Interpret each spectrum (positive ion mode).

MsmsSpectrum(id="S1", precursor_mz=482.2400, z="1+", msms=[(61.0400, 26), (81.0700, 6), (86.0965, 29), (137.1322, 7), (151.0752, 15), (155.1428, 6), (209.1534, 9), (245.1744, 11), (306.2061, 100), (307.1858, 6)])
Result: Tentative composition C24H36NO9+. This ion alone may not settle the call. Estimated probability 0.58. Eluted at 4.2 min.
Fragment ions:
306.2061 C18H28NO3+
245.1744 C13H25O4+
209.1534 C13H21O2+
155.1428 C10H19O+
151.0752 C9H11O2+
137.1322 C10H17+
86.0965 C5H12N+
81.0700 C6H9+

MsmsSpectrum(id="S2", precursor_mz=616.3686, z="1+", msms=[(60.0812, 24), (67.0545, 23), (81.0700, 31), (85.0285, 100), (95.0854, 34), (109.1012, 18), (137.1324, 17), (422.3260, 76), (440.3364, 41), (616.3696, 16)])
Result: Likely formula C31H53NO11 ([M+H]+, ion C31H54NO11+). Likely class: Fatty Acyls. Estimated probability 0.88. Eluted at 4.5 min.
Fragment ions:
616.3696 C31H54NO11+ (precursor)
440.3364 C25H46NO5+
422.3260 C25H44NO4+
137.1324 C10H17+
109.1012 C8H13+
95.0854 C7H11+
85.0285 C4H5O2+
81.0700 C6H9+
67.0545 C5H7+
60.0812 C3H10N+

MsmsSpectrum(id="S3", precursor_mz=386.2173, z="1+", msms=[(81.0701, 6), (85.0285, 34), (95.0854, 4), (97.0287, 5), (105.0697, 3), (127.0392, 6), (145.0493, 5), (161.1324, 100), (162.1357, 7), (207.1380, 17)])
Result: Likely formula C19H28O7 ([M+NH4]+, ion C19H32NO7+). Estimated probability 0.79. Eluted at 4.5 min.
Fragment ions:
207.1380 C13H19O2+
161.1324 C12H17+
145.0493 C6H9O4+
127.0392 C6H7O3+
97.0287 C5H5O2+
95.0854 C7H11+
85.0285 C4H5O2+
81.0701 C6H9+
Chance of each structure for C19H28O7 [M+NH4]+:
CC(C)Cc1ccc(C(C)C(=O)OC2OC(CO)C(O)C(O)C2O)cc1, p=0.21
other, p=0.79

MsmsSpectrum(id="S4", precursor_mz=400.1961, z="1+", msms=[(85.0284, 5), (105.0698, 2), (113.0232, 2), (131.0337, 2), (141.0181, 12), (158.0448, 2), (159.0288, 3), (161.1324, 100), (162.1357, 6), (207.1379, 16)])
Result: Likely CC(C)Cc1ccc(C(C)C(=O)OC2OC(C(=O)O)C(O)C(O)C2O)cc1 or a close isomer (C19H26O8, [M+NH4]+). Estimated probability 0.71. Eluted at 4.5 min.
Fragment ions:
207.1379 C13H19O2+
161.1324 C12H17+
141.0181 C6H5O4+
85.0284 C4H5O2+
Chance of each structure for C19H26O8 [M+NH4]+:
CC(C)Cc1ccc(C(C)C(=O)OC2OC(C(=O)O)C(O)C(O)C2O)cc1, p=0.71
other, p=0.29

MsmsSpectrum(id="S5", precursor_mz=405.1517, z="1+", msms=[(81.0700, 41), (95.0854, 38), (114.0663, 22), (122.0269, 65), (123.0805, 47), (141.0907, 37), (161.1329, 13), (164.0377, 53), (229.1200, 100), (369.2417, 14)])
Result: Likely formula C19H26O8 ([M+Na]+, ion C19H26NaO8+). A better scan would help confirm this. Estimated probability 0.74. Eluted at 4.5 min.
Fragment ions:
229.1200 C13H18NaO2+
161.1329 C12H17+
141.0907 C8H13O2+
123.0805 C8H11O+
95.0854 C7H11+
81.0700 C6H9+
Chance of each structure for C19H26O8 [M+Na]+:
CC(C)Cc1ccc(C(C)C(=O)OC2OC(C(=O)O)C(O)C(O)C2O)cc1, p=0.35
other, p=0.65

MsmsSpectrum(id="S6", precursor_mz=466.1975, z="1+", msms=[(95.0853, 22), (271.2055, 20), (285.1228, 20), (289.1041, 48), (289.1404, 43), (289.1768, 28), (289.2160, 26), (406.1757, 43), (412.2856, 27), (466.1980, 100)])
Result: Losses from the precursor: C2H4O2 to 406.1757. Low-mass fragments fit 95.0853 C7H11+. Candidate ion formulas, none certain: C25H28N3O6+, score 0.14. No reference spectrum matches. Eluted at 4.2 min.

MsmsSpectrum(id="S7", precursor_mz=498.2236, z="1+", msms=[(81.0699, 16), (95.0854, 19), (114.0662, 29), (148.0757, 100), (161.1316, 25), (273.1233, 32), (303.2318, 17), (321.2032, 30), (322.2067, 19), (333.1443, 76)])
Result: Likely formula C26H31N3O7 ([M+H]+, ion C26H32N3O7+). Estimated probability 0.76. Eluted at 4.2 min.
Fragment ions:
333.1443 C17H21N2O5+
273.1233 C15H17N2O3+
161.1316 C12H17+
148.0757 C9H10NO+
114.0662 C4H8N3O+
95.0854 C7H11+
81.0699 C6H9+

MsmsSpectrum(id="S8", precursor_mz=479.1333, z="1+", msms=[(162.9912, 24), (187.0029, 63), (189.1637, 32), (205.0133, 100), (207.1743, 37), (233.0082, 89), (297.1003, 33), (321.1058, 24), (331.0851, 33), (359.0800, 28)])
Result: Formula: undetermined. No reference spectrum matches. Eluted at 4.4 min.

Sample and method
Sample origin: Homo sapiens
Acquired on: Q Exactive
Preparation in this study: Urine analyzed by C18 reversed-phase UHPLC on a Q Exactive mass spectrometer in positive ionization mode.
Clinical group: healthy
Material: urine
Method: C18 RP-UHPLC positive mode, Q Exactive
Dataset: SEED Grants - - Urine
Repository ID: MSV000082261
